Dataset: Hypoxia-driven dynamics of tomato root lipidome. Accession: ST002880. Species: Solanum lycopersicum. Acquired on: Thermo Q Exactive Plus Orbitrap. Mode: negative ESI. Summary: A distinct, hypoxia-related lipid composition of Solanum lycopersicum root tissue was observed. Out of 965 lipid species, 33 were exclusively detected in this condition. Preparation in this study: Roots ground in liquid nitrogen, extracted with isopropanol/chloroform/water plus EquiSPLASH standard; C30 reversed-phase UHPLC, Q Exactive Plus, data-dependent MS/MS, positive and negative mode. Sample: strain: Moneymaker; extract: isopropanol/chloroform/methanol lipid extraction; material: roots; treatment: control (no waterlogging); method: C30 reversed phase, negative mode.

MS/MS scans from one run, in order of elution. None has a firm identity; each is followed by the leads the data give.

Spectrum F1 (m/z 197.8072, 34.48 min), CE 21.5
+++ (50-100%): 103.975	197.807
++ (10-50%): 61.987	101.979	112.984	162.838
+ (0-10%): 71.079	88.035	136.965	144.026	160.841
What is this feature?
Likely inorganic or metal-containing ion. The spectrum may be mixed.

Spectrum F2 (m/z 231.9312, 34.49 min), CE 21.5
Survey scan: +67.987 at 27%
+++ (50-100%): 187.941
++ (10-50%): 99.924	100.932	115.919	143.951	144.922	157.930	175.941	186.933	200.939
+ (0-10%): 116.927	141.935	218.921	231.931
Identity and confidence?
Likely inorganic or metal-containing ion.

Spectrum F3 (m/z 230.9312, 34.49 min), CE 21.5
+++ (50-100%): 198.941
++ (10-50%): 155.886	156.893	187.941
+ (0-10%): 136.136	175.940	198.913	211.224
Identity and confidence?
Likely inorganic or metal-containing ion.

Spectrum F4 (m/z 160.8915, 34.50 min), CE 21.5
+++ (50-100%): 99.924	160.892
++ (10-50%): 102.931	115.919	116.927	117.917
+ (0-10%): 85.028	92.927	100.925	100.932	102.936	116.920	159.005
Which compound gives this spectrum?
Likely inorganic or metal-containing ion. The spectrum may be mixed.

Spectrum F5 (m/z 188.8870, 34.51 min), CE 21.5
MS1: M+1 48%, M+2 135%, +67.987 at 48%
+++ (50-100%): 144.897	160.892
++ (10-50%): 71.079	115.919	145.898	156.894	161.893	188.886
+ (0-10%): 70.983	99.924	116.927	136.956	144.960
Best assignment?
Likely inorganic or metal-containing ion.

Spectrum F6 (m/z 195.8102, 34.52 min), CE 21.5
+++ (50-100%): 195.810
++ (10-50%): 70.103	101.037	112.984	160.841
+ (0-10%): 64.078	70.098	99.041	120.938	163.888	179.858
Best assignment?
Likely inorganic or metal-containing ion.

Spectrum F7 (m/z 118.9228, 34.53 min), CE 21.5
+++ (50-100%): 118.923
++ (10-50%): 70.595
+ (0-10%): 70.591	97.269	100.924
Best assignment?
Likely inorganic or metal-containing ion. A better scan would help confirm this. The spectrum may be mixed.

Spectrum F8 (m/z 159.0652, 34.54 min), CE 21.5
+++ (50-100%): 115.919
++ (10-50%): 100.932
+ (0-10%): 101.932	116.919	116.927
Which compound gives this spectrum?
Likely inorganic or metal-containing ion. The spectrum may be mixed.

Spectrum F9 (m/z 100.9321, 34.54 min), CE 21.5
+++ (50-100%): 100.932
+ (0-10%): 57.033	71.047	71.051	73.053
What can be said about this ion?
Likely inorganic or metal-containing ion. A better scan would help confirm this.

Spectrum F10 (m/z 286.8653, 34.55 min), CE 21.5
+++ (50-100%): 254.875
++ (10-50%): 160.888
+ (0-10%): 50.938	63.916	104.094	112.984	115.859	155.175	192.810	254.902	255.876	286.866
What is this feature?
Likely inorganic or metal-containing ion. A better scan would help confirm this.

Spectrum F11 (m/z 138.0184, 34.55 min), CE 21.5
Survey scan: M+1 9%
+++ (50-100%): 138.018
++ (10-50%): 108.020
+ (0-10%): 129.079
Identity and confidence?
Likely inorganic or metal-containing ion. A better scan would help confirm this.

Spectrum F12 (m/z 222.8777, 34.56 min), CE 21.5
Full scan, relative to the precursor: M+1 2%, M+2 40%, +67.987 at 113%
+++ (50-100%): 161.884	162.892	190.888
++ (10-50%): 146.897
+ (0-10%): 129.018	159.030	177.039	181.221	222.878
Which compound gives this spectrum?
Likely inorganic or metal-containing ion.

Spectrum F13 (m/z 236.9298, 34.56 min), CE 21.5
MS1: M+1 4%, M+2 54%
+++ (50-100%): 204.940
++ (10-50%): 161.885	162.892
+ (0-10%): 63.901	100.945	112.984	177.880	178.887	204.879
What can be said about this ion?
Likely inorganic or metal-containing ion.

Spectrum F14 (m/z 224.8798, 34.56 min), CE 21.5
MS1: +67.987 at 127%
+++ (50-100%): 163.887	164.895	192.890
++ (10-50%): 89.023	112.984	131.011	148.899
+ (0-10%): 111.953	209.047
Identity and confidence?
Likely inorganic or metal-containing ion.

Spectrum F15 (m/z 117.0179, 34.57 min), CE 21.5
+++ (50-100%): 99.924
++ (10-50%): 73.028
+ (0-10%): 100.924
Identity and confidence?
Likely inorganic or metal-containing ion. The spectrum may be mixed.
